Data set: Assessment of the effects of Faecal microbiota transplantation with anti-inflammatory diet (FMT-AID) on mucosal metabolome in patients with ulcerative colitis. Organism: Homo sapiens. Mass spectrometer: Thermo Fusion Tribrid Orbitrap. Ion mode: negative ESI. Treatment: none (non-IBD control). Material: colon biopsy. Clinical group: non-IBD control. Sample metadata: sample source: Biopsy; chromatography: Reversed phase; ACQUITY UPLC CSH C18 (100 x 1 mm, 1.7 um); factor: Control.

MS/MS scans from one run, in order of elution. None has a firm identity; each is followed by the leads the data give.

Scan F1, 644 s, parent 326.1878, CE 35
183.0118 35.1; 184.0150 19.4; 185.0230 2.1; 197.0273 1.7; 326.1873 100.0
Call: C18H29O3S-; most likely C18H30O3S as [M-H]-. No structure assigned. The selected precursor is its M+1 isotope peak. Estimated probability 0.93.

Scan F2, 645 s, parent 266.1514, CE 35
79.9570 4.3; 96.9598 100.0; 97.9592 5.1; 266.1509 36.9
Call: Likely Dodecyl sulfate, CCCCCCCCCCCCOS(=O)(=O)O or a close isomer (C12H26O4S, [M-H]-). Class: Organic sulfuric acids and derivatives. The selected precursor is its M+1 isotope peak. Estimated probability 0.74.

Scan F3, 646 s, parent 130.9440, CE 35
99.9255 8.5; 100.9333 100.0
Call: Reads as inorganic or metal-containing ion. Estimated probability 0.80.

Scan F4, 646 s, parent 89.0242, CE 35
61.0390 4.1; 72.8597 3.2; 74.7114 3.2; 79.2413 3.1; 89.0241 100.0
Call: Tentative composition C3H5O3-. This scan alone may not settle the call.

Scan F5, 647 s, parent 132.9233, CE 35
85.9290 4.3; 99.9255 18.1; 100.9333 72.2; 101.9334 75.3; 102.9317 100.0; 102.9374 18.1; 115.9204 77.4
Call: Reads as inorganic or metal-containing ion. Estimated probability 0.80.

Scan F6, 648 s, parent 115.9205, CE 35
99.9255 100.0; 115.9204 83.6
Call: Reads as inorganic or metal-containing ion. This scan alone may not settle the call. Estimated probability 0.78.

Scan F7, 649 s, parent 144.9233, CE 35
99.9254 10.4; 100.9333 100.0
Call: Reads as inorganic or metal-containing ion. Estimated probability 0.80.

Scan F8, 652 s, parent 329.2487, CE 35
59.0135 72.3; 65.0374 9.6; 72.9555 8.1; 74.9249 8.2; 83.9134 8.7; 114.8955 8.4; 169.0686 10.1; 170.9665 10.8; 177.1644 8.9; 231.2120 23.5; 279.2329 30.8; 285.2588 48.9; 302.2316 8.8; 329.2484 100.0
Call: Tentatively the lipid FA 22:5 (C22H34O2, [M-H]-). Estimated probability 0.52.
Assigned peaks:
59.0135 = C2H3O2-
177.1644 = C13H21-
231.2120 = C17H27-
279.2329 = C18H31O2-
285.2588 = C21H33-
329.2484 = C22H33O2- precursor

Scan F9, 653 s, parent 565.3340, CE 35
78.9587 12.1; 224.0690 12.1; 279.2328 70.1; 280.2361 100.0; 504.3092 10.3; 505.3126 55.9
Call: Composition C27H51NO9P-; not identified further. The selected precursor is its M+1 isotope peak.

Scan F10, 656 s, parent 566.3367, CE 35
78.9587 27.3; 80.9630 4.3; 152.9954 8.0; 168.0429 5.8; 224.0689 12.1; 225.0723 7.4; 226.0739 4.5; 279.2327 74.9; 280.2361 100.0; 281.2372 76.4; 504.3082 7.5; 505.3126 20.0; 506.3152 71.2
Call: Tentative composition C27H51NO9P-. The selected precursor is its M+2 isotope peak.

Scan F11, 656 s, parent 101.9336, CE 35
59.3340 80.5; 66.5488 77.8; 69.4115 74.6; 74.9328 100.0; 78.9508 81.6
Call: Reads as inorganic or metal-containing ion. This scan alone may not settle the call. Estimated probability 0.78.

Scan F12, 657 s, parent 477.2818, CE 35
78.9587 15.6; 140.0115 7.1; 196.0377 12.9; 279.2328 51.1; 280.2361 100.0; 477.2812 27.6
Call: Composition C23H43NO7P-; not identified further. The selected precursor is its M+1 isotope peak.

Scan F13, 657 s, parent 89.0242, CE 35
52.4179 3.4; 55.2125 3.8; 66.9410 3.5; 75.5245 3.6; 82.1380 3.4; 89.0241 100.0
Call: Composition C3H5O3-; not identified further. This scan alone may not settle the call.

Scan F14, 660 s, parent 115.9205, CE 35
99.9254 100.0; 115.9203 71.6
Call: Reads as inorganic or metal-containing ion. This scan alone may not settle the call. Estimated probability 0.78.

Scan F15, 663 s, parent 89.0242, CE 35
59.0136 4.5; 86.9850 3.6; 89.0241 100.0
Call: Composition C3H5O3-; not identified further. May be an in-source fragment. Estimated probability 0.96.
Assigned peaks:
59.0136 = C2H3O2-
89.0241 = C3H5O3- precursor

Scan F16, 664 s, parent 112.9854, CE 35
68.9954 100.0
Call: C2F3O2-; most likely C2HF3O2 as [M-H]-. No structure assigned. Class: Carboxylic acids and derivatives. This scan alone may not settle the call. Estimated probability 0.91.
Assigned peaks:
68.9954 = CF3-
Candidates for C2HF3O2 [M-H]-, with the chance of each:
48% Trifluoroacetic acid, O=C(O)C(F)(F)F
9% 2,2-difluoro-2-hydroxyacetyl fluoride, O=C(F)C(O)(F)F
4% difluoromethyl carbonofluoridate, O=C(F)OC(F)F
39% other

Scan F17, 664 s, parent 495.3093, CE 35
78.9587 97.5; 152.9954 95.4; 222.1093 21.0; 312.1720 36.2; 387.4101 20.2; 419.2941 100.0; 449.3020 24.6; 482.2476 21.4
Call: Tentative composition C24H48O8P-. Estimated probability 0.55.
Assigned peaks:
78.9587 = O3P-
152.9954 = C3H6O5P-
449.3020 = C23H46O6P-

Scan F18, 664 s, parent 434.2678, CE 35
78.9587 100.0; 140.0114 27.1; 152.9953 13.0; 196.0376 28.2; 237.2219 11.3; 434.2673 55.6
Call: Tentatively the lipid LPE O-16:2 (C21H42NO6P, [M-H]-). Estimated probability 0.60.
Assigned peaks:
78.9587 = O3P-
140.0114 = C2H7NO4P-
152.9953 = C3H6O5P-
196.0376 = C5H11NO5P-
237.2219 = C16H29O-
434.2673 = C21H41NO6P- precursor

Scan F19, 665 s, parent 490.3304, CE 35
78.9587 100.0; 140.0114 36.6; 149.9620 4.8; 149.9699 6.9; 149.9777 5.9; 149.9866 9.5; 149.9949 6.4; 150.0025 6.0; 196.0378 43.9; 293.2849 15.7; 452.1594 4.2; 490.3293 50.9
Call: Tentatively the lipid LPE O-20:2 (C25H50NO6P, [M-H]-). Estimated probability 0.67.
Assigned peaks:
78.9587 = O3P-
140.0114 = C2H7NO4P-
149.9949 = C3H5NO4P-
196.0378 = C5H11NO5P-
293.2849 = C20H37O-
490.3293 = C25H49NO6P- precursor

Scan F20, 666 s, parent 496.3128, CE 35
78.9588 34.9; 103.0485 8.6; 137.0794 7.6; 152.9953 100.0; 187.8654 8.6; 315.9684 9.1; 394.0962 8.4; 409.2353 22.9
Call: Tentative composition C24H48O8P-. The selected precursor is its M+1 isotope peak. Estimated probability 0.79.

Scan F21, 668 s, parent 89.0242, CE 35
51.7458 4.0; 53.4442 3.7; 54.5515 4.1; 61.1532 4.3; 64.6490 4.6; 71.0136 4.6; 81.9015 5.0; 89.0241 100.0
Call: Composition C3H5O3-; not identified further. This scan alone may not settle the call.

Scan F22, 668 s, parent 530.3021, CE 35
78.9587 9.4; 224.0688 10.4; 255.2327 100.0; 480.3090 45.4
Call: Likely the lipid LPC 16:0 (C24H50NO7P, [M+Cl]-). Estimated probability 0.85.
Assigned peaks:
255.2327 = C16H31O2-

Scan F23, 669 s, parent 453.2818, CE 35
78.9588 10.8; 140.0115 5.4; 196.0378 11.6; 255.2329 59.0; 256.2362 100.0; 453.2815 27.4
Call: Composition C21H43NO7P-; not identified further. The selected precursor is its M+1 isotope peak.

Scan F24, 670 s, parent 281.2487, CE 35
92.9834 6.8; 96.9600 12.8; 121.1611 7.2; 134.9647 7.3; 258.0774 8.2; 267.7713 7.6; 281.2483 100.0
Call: Tentative composition C18H33O2-. May be an in-source fragment.

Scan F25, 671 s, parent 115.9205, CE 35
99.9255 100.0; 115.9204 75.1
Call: Reads as inorganic or metal-containing ion. This scan alone may not settle the call. Estimated probability 0.78.

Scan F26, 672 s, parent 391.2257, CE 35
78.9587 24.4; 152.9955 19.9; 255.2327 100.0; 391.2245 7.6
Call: Tentatively CPA(16:0/0:0), CCCCCCCCCCCCCCCC(=O)OCC1COP(=O)(O)O1 or a related isomer (C19H37O6P, [M-H]-). Class: Glycerophospholipids. Estimated probability 0.62.
Assigned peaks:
78.9587 = O3P-
152.9955 = C3H6O5P-
255.2327 = C16H31O2-
391.2245 = C19H36O6P- precursor
Candidates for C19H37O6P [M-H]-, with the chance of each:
62% CPA(16:0/0:0), CCCCCCCCCCCCCCCC(=O)OCC1COP(=O)(O)O1
38% other

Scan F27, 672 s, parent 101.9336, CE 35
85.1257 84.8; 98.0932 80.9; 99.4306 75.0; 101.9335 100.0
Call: Reads as inorganic or metal-containing ion. This scan alone may not settle the call. Estimated probability 0.78.

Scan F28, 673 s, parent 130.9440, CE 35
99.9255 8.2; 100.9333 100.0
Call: Reads as inorganic or metal-containing ion. Estimated probability 0.80.

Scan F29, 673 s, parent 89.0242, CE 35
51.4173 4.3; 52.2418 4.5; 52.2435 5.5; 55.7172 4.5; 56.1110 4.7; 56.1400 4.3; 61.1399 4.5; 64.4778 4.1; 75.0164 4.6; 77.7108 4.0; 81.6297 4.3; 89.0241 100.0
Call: Composition C3H5O3-; not identified further. This scan alone may not settle the call.
